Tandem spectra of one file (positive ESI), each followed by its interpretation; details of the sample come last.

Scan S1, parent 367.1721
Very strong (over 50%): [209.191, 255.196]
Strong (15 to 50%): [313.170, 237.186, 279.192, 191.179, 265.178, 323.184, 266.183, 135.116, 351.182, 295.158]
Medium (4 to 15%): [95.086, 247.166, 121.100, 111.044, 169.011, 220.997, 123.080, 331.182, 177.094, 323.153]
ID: Low-mass fragments fit 135.116 C10H15+, 111.044 C6H7O2+, 95.086 C7H11+. It comes off at 258 s.

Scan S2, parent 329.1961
Very strong (over 50%): [209.190 [C14H25O+], 272.068]
Strong (15 to 50%): [299.055, 257.044, 191.179 [C14H23+], 121.101 [C9H13+], 237.185 [C15H25O2+ loss of C2H4O4], 135.116 [C10H15+], 265.180 [C16H25O3+ loss of CH2O2 + H2O], 255.196 [C15H27O3+ loss of C2H2O3]]
Medium (4 to 15%): [97.101 [C7H13+], 287.091, 95.085 [C7H11+], 210.193, 284.031, 229.050, 107.085 [C8H11+], 83.086 [C6H11+], 131.084 [C10H11+], 93.070 [C7H9+], 109.101 [C8H13+], 235.170]
ID: Likely CCCCCCCCCCC(C(=O)O)C1(C(=O)O)CCC(=O)O1 or a close isomer (C17H28O6, [M+H]+). (p = 0.86). It comes off at 259 s.
Structure candidates for C17H28O6 [M+H]+, most likely first: 0.86 CCCCCCCCCCC(C(=O)O)C1(C(=O)O)CCC(=O)O1; 0.14 not listed

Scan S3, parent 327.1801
Very strong (over 50%): [175.148 [C13H19+], 235.169 [C15H23O2+ loss of C2H4O4], 245.153 [C16H21O2+ loss of CH6O4], 217.159 [C15H21O+], 189.091, 119.084, 161.059, 209.192, 133.100, 147.080 [C10H11O+]]
Strong (15 to 50%): [189.164 [C14H21+], 199.149, 161.095 [C11H13O+], 175.076 [C11H11O2+], 263.164 [C16H23O3+ loss of CH2O2 + H2O], 105.070 [C8H9+], 157.101 [C12H13+], 185.132 [C14H17+], 111.044 [C6H7O2+], 95.085 [C7H11+], 145.101 [C11H13+], 135.080 [C9H11O+]]
ID: C17H27O6+; most likely C17H26O6 as [M+H]+. No structure assigned. (p = 0.83). It comes off at 261 s.
Structure candidates for C17H26O6 [M+H]+, most likely first: 0.29 2-(1-carboxyundec-10-enyl)-5-oxooxolane-2-carboxylic acid, C=CCCCCCCCCC(C(=O)O)C1(C(=O)O)CCC(=O)O1; 0.04 CCCCCCC1C=CC(C(C)C(=O)O)C(C(=O)O)C1C(=O)O; 0.03 CCCCCCC1C=CC(CCC(=O)O)C(C(=O)O)C1C(=O)O; 0.64 not listed

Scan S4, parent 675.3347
Very strong (over 50%): [349.161 [C17H26NaO6+]]
Strong (15 to 50%): [299.056 [C16H11O6+], 350.170 [C17H27NaO6+•], 331.188 [C18H28NaO4+], 283.192, 255.195 [C15H27O3+], 209.189 [C14H25O+]]
Medium (4 to 15%): [331.081 [C17H15O7+], 265.179 [C16H25O3+], 209.043, 369.191 [C19H29O7+], 287.093, 123.040, 137.059 [C8H9O2+], 181.081, 237.184 [C15H25O2+], 329.153 [C23H21O2+], 197.079 [C8H14NaO4+], 311.184, 235.168, 247.168 [C16H23O2+], 195.099 [C9H16NaO3+]]
ID: Tentative composition C34H52NaO12+. This ion alone may not settle the call. (p = 0.76). It comes off at 261 s.

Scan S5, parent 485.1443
Very strong (over 50%): [361.092 [C18H17O8+]]
Strong (15 to 50%): [362.095, 331.044 [C16H11O8+], 151.039 [C8H7O3+], 346.068 [C17H14O8+•]]
Medium (4 to 15%): [407.113 [C23H19O7+ loss of C2H6O3], 371.076 [C19H15O8+]]
Weak (up to 4%): [408.116, 363.099, 347.072, 332.049, 451.103, 389.087, 377.067, 392.090, 391.083, 209.045, 152.042, 453.114, 316.986, 372.077, 283.061]
ID: Tentative composition C25H25O10+. This ion alone may not settle the call. (p = 0.62). It comes off at 263 s.

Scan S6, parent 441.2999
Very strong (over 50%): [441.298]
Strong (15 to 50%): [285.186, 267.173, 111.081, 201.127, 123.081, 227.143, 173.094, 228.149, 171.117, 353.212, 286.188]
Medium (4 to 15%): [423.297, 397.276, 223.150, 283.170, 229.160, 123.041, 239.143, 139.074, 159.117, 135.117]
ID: Tentative composition C28H41O4+. It comes off at 265 s.

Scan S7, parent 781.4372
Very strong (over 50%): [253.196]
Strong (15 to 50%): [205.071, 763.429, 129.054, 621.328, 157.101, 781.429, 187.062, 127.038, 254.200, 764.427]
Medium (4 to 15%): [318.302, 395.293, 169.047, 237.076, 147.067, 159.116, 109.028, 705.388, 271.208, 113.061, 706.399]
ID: C41H65O14+; most likely C41H64O14 as [M+H]+. No structure assigned. It comes off at 267 s.

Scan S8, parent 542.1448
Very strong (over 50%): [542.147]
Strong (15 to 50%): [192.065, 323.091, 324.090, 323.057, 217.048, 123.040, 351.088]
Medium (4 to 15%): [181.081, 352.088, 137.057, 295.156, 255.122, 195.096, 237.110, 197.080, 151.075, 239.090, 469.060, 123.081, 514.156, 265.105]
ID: Low-mass fragments fit 151.075 C9H11O2+, 123.081 C8H11O+. It comes off at 269 s.

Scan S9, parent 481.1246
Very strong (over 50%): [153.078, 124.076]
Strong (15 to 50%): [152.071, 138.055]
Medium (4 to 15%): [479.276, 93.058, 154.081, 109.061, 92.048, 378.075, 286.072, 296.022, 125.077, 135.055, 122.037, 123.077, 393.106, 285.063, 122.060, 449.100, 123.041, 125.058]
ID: Low-mass fragments fit 152.071 C8H10NO2+, 138.055 C7H8NO2+, 124.076 C7H10NO+, 122.060 C7H8NO+. It comes off at 270 s.

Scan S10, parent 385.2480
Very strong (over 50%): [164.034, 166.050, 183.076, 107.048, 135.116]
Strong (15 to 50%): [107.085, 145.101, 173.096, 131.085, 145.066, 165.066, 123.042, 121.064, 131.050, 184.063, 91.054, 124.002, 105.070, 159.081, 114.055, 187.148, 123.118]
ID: Low-mass fragments fit 145.101 C11H13+, 135.116 C10H15+, 131.085 C10H11+, 114.055 C5H8NO2+, 107.085 C8H11+, 105.070 C8H9+, 91.054 C7H7+. Ranked ion formulas (unconfirmed): C23H33N2O3+ 0.13. It comes off at 270 s.

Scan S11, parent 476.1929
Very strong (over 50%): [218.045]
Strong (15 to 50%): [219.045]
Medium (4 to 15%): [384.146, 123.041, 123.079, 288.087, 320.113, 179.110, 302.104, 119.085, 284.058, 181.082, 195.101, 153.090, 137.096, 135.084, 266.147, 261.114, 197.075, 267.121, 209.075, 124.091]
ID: Low-mass fragments fit 137.096 C9H13O+, 119.085 C9H11+. It comes off at 271 s.

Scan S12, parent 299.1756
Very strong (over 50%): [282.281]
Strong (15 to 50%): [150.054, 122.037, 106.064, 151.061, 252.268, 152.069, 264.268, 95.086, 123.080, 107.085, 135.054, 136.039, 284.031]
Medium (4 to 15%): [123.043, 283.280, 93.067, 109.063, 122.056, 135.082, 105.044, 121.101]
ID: Tentative composition C18H23N2O2+. A better scan would help confirm this. It comes off at 273 s.

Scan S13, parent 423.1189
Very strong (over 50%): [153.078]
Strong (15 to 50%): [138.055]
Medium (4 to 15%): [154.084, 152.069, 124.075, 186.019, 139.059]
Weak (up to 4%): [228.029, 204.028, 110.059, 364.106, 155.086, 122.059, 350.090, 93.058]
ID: Low-mass fragments fit 138.055 C7H8NO2+, 124.075 C7H10NO+. It comes off at 274 s.

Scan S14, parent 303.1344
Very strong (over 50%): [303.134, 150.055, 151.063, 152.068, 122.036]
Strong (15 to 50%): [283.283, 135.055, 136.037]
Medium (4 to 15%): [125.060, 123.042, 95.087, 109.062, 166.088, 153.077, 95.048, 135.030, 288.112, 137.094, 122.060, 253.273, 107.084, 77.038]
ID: The ion at 152.068 would be the monomer if this is a proton-bound dimer. Low-mass fragments fit 153.077 C6H9N4O+, 125.060 C7H9O2+, 122.060 C7H8NO+, 77.038 C6H5+. It comes off at 274 s.

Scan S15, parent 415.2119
Very strong (over 50%): [119.086 [C9H11+]]
Medium (4 to 15%): [120.089, 135.079 [C9H11O+], 107.085 [C8H11+], 123.080 [C8H11O+], 97.065 [C6H9O+], 164.034, 85.030, 253.196, 139.076 [C8H11O2+], 137.017, 197.082]
Weak (up to 4%): [323.154, 209.077, 123.042, 133.066, 113.058, 137.093, 121.102, 91.054, 147.123, 341.164]
ID: Tentative composition C24H31O6+. (p = 0.88). It comes off at 274 s.

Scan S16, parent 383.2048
Very strong (over 50%): [383.204 [C18H32NaO7+ (precursor)], 293.209 [C16H30NaO3+ loss of C2H2O4]]
Strong (15 to 50%): [271.059, 365.195, 321.203 [C17H30NaO4+ loss of CH2O3], 121.062 [C6H10NaO+], 217.048]
Medium (4 to 15%): [337.198 [C17H30NaO5+ loss of CH2O2], 183.026 [C6H8NaO5+], 164.034, 341.138, 123.043, 294.210, 93.071 [C7H9+], 137.060 [C8H9O2+], 135.079 [C7H12NaO+], 97.064 [C6H9O+], 166.054, 123.079 [C8H11O+], 223.096, 338.204, 259.068]
ID: Tentative composition C18H32NaO7+. (p = 0.57). It comes off at 277 s.

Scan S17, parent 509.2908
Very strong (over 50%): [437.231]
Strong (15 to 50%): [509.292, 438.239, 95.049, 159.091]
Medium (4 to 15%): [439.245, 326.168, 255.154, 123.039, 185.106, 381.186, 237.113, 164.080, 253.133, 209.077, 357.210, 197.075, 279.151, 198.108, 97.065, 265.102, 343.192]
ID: Low-mass fragments fit 159.091 C10H11N2+, 97.065 C6H9O+, 95.049 C6H7O+. It comes off at 280 s.

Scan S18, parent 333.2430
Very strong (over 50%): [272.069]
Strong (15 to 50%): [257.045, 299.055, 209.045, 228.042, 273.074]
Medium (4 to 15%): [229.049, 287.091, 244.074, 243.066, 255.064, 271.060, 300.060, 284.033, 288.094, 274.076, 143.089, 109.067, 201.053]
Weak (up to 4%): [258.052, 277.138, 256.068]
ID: Composition C21H33O3+; not identified further. A better scan would help confirm this. Much of the strong signal is not assigned to this ion. It comes off at 286 s.

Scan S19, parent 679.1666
Very strong (over 50%): [299.056 [C16H11O6+], 287.092 [C16H15O5+]]
Strong (15 to 50%): [272.068 [C15H12O5+•], 331.081 [C17H15O7+], 288.095, 300.059, 271.061]
Medium (4 to 15%): [273.073, 332.088]
Weak (up to 4%): [255.068, 289.097, 263.233, 256.074, 301.061, 223.096, 333.086, 245.228, 274.073, 209.045, 121.062, 257.078, 123.082]
ID: Tentative composition C34H31O15+. (p = 0.84). It comes off at 287 s.

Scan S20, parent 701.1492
Very strong (over 50%): [371.076 [C19H15O8+]]
Strong (15 to 50%): [372.077, 237.110 [C11H18NaO4+], 137.058]
Medium (4 to 15%): [209.079 [C9H14NaO4+], 123.042, 325.070 [C18H13O6+], 542.146, 123.081, 181.085 [C10H13O3+], 151.075 [C9H11O2+], 197.081 [C10H13O4+], 253.106 [C13H17O5+], 195.099 [C9H16NaO3+], 341.156, 179.108, 251.127 [C14H19O4+], 329.160, 163.146, 249.109 [C12H18NaO4+], 267.118, 369.192]
ID: C34H30NaO15+; most likely C34H30O15 as [M+Na]+. No structure assigned. Class: Depsides and depsidones. This ion alone may not settle the call. (p = 0.78). It comes off at 288 s.

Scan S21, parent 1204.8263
Very strong (over 50%): [1204.829 [C61H110N11O13+ (precursor)]]
Strong (15 to 50%): [631.408, 649.416]
Medium (4 to 15%): [875.588, 762.496, 222.149 [C13H20NO2+], 960.632 [C45H86N9O13+], 423.117, 632.416, 546.367, 633.409, 876.584]
Weak (up to 4%): [251.096, 763.497, 267.119, 443.210, 443.337, 564.364, 179.070 [C10H11O3+], 313.163, 143.072 [C10H9N+•], 181.124]
ID: Composition C61H110N11O13+; not identified further. Class: Peptidomimetics. (p = 0.96). It comes off at 289 s.

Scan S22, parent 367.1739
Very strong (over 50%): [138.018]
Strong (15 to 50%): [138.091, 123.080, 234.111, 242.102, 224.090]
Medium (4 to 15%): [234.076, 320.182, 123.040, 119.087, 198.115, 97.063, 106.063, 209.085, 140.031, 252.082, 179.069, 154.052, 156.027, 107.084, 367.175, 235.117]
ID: Tentative composition C17H28NaO7+. This spectrum alone may not be enough to confirm it. Much of the strong signal is not assigned to this ion. It comes off at 293 s.

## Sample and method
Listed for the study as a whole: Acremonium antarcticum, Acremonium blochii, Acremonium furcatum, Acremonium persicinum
MS platform: impact HD
Preparation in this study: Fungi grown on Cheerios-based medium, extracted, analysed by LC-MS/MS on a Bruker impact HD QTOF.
Sample metadata: medium: Cheerios-based medium; method: LC-MS/MS, Bruker impact HD
Project: Metabolomic fungi samples grown on a Cheerios-based medium
Accession: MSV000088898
